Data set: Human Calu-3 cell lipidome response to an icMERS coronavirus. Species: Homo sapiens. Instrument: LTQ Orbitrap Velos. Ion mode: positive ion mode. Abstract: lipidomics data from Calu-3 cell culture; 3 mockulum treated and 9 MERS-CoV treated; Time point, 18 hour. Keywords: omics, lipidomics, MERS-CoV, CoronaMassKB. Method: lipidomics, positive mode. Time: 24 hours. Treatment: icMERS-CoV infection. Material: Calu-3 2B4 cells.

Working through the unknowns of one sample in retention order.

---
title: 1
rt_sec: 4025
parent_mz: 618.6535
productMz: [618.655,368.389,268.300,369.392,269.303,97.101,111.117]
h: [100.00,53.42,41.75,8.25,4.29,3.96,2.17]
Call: C42H84NO+; most likely C42H83NO as [M+H]+. No structure assigned.
Candidates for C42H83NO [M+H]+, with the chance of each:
0.50 N-[(Z)-octadec-9-enyl]tetracosanamide, CCCCCCCCC=CCCCCCCCCNC(=O)CCCCCCCCCCCCCCCCCCCCCCC
0.50 not listed
Peaks:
618.655 C42H84NO+ precursor
368.389 C24H50NO+
268.300 C18H38N+
111.117 C8H15+
97.101 C7H13+

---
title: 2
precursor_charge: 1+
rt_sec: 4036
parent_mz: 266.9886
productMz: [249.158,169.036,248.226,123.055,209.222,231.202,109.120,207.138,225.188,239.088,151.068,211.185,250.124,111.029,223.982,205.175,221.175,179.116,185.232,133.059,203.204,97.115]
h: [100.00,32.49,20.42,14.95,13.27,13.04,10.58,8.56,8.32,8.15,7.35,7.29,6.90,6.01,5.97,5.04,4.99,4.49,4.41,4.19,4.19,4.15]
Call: Likely inorganic or metal-containing ion. A better scan would help confirm this.

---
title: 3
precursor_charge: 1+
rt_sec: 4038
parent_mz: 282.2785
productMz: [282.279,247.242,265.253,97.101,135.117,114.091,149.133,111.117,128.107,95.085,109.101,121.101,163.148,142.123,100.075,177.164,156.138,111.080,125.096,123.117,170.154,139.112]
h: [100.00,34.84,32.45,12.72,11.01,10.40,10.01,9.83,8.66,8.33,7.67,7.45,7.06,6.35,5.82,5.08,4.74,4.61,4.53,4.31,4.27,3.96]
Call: A weak lead: FA 18:1 amide, C18H35NO, [M+H]+.
Peaks:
282.279 C18H36NO+ precursor
265.253 C18H33O+ (loss of NH3)
247.242 C18H31+ (loss of H2O + NH3)
170.154 C10H20NO+
156.138 C9H18NO+
149.133 C11H17+
142.123 C8H16NO+
139.112 C9H15O+
135.117 C10H15+
128.107 C7H14NO+
125.096 C8H13O+
123.117 C9H15+
121.101 C9H13+
114.091 C6H12NO+
111.117 C8H15+
111.080 C7H11O+
109.101 C8H13+
100.075 C5H10NO+
97.101 C7H13+
95.085 C7H11+

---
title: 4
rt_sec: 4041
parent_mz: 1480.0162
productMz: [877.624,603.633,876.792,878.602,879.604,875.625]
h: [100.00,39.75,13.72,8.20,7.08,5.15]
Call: Best ion formula, uncertain: C81H150NaO17P2+. A better scan would help confirm this. Some main peaks are unassigned, so the spectrum may be mixed.

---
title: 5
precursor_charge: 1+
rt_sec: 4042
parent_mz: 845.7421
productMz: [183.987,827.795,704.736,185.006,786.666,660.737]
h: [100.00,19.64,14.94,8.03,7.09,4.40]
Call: Best ion formula, uncertain: C49H102N2O6P+. A better scan would help confirm this.

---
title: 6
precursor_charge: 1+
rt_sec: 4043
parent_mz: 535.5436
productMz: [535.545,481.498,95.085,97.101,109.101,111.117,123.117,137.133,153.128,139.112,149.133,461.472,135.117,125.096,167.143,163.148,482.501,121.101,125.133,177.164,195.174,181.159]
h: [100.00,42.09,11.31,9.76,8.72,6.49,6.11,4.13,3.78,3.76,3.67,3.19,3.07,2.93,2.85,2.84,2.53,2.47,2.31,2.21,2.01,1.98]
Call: Likely inorganic or metal-containing ion. A better scan would help confirm this.

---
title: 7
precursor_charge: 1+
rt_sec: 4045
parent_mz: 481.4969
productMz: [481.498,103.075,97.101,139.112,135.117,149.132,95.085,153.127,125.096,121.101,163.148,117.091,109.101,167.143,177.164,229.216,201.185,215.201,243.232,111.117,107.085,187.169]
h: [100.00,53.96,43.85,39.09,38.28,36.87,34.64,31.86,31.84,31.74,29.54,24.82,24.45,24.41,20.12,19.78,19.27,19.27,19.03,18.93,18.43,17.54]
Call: Tentatively Methyl hentriacontanoate, CCCCCCCCCCCCCCCCCCCCCCCCCCCCCCC(=O)OC or a related isomer (C32H64O2, [M+H]+).
Candidates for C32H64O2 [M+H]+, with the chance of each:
0.21 Methyl hentriacontanoate, CCCCCCCCCCCCCCCCCCCCCCCCCCCCCCC(=O)OC
0.05 ethyl triacontanoate, CCCCCCCCCCCCCCCCCCCCCCCCCCCCCC(=O)OCC
0.04 hexyl hexacosanoate, CCCCCCCCCCCCCCCCCCCCCCCCCC(=O)OCCCCCC
0.70 not listed
Peaks:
481.498 C32H65O2+ precursor
243.232 C15H31O2+
229.216 C14H29O2+
215.201 C13H27O2+
201.185 C12H25O2+
187.169 C11H23O2+
177.164 C13H21+
167.143 C11H19O+
163.148 C12H19+
153.127 C10H17O+
149.132 C11H17+
139.112 C9H15O+
135.117 C10H15+
125.096 C8H13O+
121.101 C9H13+
117.091 C6H13O2+
111.117 C8H15+
109.101 C8H13+
107.085 C8H11+
103.075 C5H11O2+
97.101 C7H13+
95.085 C7H11+

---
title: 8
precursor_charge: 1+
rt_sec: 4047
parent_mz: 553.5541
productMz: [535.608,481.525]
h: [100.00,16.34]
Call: Likely inorganic or metal-containing ion.

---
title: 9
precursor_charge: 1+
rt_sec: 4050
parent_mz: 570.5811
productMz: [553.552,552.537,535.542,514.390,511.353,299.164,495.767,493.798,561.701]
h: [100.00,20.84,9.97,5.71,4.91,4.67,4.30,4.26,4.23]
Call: Best ion formula, uncertain: C36H76NO3+. A better scan would help confirm this.

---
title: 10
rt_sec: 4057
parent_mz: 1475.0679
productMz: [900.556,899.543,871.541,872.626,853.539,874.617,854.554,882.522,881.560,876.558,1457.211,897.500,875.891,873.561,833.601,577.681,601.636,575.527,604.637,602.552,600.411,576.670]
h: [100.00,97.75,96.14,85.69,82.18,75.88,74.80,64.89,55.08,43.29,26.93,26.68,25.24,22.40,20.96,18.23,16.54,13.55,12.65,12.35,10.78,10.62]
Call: Best ion formula, uncertain: C81H154NO17P2+. A better scan would help confirm this. Some main peaks are unassigned, so the spectrum may be mixed.

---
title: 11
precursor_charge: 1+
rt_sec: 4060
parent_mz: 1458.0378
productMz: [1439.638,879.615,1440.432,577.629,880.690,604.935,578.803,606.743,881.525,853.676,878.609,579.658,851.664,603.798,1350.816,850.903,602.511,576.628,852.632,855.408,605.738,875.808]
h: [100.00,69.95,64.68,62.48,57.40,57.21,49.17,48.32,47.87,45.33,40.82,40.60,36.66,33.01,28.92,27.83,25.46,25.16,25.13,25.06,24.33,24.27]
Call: Best ion formula, uncertain: C81H151O17P2+. This ion alone may not settle the call. Some main peaks are unassigned, so the spectrum may be mixed.

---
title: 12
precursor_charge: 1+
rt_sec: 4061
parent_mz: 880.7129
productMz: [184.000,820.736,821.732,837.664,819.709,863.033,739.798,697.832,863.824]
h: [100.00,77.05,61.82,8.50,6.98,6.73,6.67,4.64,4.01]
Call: Ion formula C50H100NNaO7P+; adduct and structure open. This ion alone may not settle the call.

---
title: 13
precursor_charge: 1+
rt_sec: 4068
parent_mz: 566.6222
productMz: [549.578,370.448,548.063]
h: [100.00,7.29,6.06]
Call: Best ion formula, uncertain: C38H80NO+. A better scan would help confirm this. Some main peaks are unassigned, so the spectrum may be mixed.

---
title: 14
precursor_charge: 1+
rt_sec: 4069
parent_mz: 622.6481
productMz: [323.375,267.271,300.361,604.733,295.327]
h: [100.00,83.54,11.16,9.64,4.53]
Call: Best ion formula, uncertain: C41H84NO2+. A better scan would help confirm this. Some main peaks are unassigned, so the spectrum may be mixed.

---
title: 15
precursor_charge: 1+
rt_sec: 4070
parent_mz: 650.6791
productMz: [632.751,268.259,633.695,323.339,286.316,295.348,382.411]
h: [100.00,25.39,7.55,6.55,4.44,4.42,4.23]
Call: Ion formula C43H88NO2+; adduct and structure open. A better scan would help confirm this. Some main peaks are unassigned, so the spectrum may be mixed.

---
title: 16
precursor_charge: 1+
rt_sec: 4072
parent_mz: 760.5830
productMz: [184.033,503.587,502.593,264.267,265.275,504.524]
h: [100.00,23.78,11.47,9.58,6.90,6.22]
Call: Best ion formula, uncertain: C42H83NO8P+. A better scan would help confirm this.

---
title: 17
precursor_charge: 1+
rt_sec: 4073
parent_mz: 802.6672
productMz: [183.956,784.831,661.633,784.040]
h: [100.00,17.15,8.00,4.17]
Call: Best ion formula, uncertain: C46H93NO7P+. A better scan would help confirm this.

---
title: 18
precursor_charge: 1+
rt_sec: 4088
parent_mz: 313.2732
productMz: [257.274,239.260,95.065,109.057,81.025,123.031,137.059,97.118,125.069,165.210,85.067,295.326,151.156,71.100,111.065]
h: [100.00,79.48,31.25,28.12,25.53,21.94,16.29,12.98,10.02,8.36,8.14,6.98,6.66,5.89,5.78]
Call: Best ion formula, uncertain: C19H37O3+. A better scan would help confirm this.

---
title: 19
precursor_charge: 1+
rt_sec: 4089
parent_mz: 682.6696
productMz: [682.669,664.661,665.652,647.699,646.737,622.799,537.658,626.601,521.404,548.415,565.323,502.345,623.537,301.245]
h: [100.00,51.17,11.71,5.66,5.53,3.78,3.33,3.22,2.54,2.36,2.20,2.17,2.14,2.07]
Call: Probably Cer 43:0;O3, C43H87NO4, as [M+H]+.
Peaks:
682.669 C43H88NO4+ precursor
664.661 C43H86NO3+ (loss of H2O)

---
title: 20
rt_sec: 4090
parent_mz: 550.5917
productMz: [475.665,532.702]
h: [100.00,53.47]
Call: Best ion formula, uncertain: C37H76NO+. A better scan would help confirm this.

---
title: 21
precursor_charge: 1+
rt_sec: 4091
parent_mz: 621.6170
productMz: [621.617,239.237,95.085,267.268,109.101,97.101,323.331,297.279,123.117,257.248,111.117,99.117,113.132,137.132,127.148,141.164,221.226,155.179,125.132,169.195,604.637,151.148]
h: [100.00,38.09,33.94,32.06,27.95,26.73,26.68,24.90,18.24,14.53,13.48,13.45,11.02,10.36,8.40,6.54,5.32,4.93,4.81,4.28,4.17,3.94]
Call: Formula candidates: C41H81O3+ (score 0.82, explains 97%). If right, neutral C41H80O3, [M+H]+. Assuming C41H81O3+: fragment formulas: 323.331 C22H43O+, 297.279 C19H37O2+, 267.268 C18H35O+, 257.248 C16H33O2+, 239.237 C16H31O+, 221.226 C16H29+, 169.195 C12H25+, 155.179 C11H23+, 151.148 C11H19+, 141.164 C10H21+, 137.132 C10H17+, 127.148 C9H19+, 125.132 C9H17+, 123.117 C9H15+, 113.132 C8H17+, 111.117 C8H15+, 109.101 C8H13+, 99.117 C7H15+, 97.101 C7H13+, 95.085 C7H11+. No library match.

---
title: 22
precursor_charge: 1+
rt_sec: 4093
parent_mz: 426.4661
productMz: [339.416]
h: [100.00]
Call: Ion formula C28H60NO+; adduct and structure open. A better scan would help confirm this. Some main peaks are unassigned, so the spectrum may be mixed.
